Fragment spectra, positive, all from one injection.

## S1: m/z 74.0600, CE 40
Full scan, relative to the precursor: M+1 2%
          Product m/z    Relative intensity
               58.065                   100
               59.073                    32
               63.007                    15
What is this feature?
Ion formula probably C3H8NO+. Elutes at 624 s.

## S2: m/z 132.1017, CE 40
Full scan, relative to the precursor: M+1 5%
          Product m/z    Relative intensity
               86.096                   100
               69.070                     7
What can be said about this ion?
Tentatively Isoleucine, CCC(C)C(N)C(=O)O or a related isomer (C6H13NO2, [M+H]+). Class: Carboxylic acids and derivatives. Elutes at 618 s.
Candidates for C6H13NO2 [M+H]+, with the chance of each: Isoleucine, CCC(C)C(N)C(=O)O 0.26; Leucine, CC(C)CC(N)C(=O)O 0.09; Norleucine, CCCCC(N)C(=O)O 0.03; not listed 0.62
Assigned peaks: 86.096 C5H12N+; 69.070 C5H9+

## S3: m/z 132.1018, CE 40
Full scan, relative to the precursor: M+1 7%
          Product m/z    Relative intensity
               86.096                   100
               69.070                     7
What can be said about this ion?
Tentatively Isoleucine, CCC(C)C(N)C(=O)O or a related isomer (C6H13NO2, [M+H]+). Class: Carboxylic acids and derivatives. Elutes at 654 s.
Candidates for C6H13NO2 [M+H]+, with the chance of each: Isoleucine, CCC(C)C(N)C(=O)O 0.26; Leucine, CC(C)CC(N)C(=O)O 0.09; Norleucine, CCCCC(N)C(=O)O 0.03; not listed 0.62
Assigned peaks: 86.096 C5H12N+; 69.070 C5H9+

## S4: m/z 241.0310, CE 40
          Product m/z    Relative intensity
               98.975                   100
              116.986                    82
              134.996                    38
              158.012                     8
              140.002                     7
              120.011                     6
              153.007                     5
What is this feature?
The ion is C6H13N2O4S2+. A better scan would help confirm this. Much of the strong signal is not assigned to this ion. The spectrum may be mixed. Elutes at 636 s.

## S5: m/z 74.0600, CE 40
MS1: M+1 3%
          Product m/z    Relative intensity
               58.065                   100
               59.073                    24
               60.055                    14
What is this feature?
The ion is C3H8NO+. Elutes at 636 s.

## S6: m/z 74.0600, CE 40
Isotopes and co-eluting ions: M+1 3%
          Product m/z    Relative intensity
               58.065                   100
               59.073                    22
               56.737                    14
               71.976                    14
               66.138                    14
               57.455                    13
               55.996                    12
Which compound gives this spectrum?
The ion is C3H8NO+. Elutes at 648 s.

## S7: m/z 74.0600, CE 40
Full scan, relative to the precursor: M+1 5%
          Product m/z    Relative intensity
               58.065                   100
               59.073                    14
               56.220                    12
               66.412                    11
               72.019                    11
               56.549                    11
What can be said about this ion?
The ion is C3H8NO+. Elutes at 612 s.

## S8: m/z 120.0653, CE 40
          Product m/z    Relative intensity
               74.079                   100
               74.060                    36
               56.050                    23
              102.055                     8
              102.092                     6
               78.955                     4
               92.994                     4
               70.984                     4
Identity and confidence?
The ion is C4H10NO3+. The spectrum may be mixed. Elutes at 608 s.

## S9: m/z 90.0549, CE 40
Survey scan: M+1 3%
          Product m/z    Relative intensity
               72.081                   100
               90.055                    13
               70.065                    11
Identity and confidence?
The ion is C3H8NO2+. Much of the strong signal is not assigned to this ion. Elutes at 656 s.

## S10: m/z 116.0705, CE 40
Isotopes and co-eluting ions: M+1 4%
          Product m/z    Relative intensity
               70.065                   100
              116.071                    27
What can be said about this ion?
[M+H]+ of C5H9NO2; probably Proline, O=C(O)C1CCCN1 or a near isomer. Elutes at 609 s.
Candidates for C5H9NO2 [M+H]+, with the chance of each: Proline, O=C(O)C1CCCN1 0.49; not listed 0.51
Assigned peaks: 116.071 C5H10NO2+ precursor; 70.065 C4H8N+

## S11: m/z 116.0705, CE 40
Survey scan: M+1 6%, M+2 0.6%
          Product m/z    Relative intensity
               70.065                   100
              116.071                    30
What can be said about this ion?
[M+H]+ of C5H9NO2: Proline, O=C(O)C1CCCN1. Class: Carboxylic acids and derivatives. A better scan would help confirm this. Elutes at 621 s.
Candidates for C5H9NO2 [M+H]+, with the chance of each: Proline, O=C(O)C1CCCN1 0.90; not listed 0.10
Assigned peaks: 116.071 C5H10NO2+ precursor; 70.065 C4H8N+ pyrrolinium (proline/pyrrolidine immonium)

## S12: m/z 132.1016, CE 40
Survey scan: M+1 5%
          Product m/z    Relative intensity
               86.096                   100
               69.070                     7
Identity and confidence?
Tentatively Isoleucine, CCC(C)C(N)C(=O)O or a related isomer (C6H13NO2, [M+H]+). Class: Carboxylic acids and derivatives. Elutes at 606 s.
Candidates for C6H13NO2 [M+H]+, with the chance of each: Isoleucine, CCC(C)C(N)C(=O)O 0.26; Leucine, CC(C)CC(N)C(=O)O 0.09; Norleucine, CCCCC(N)C(=O)O 0.03; not listed 0.62
Assigned peaks: 86.096 C5H12N+; 69.070 C5H9+

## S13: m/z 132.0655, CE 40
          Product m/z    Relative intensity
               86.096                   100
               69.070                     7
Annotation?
The ion is C5H10NO3+. A better scan would help confirm this. Much of the strong signal is not assigned to this ion. The spectrum may be mixed. Elutes at 638 s.

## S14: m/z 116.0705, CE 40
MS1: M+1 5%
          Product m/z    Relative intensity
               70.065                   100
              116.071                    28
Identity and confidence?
[M+H]+ of C5H9NO2; probably Proline, O=C(O)C1CCCN1 or a near isomer. Class: Carboxylic acids and derivatives. Elutes at 633 s.
Candidates for C5H9NO2 [M+H]+, with the chance of each: Proline, O=C(O)C1CCCN1 0.49; not listed 0.51
Assigned peaks: 116.071 C5H10NO2+ precursor; 70.065 C4H8N+

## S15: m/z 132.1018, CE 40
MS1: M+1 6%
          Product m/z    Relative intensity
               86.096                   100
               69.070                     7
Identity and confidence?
Tentatively Isoleucine, CCC(C)C(N)C(=O)O or a related isomer (C6H13NO2, [M+H]+). Elutes at 630 s.
Candidates for C6H13NO2 [M+H]+, with the chance of each: Isoleucine, CCC(C)C(N)C(=O)O 0.26; Leucine, CC(C)CC(N)C(=O)O 0.09; Norleucine, CCCCC(N)C(=O)O 0.03; not listed 0.62
Assigned peaks: 86.096 C5H12N+; 69.070 C5H9+

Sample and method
Species: Mus musculus
MS platform: Thermo Q Exactive Orbitrap
Sample metadata: treatment: vehicle (saline, oral gavage); time: 2 hours after treatment; material: tumor interstitial fluid (pancreatic ductal adenocarcinoma); chromatography: HILIC; XBridge Amide (100 x 4.6mm,3.5um)
Title: HPLC-MS-MS analysis amino acid levels in PDAC IF samples upon arginase inhibition
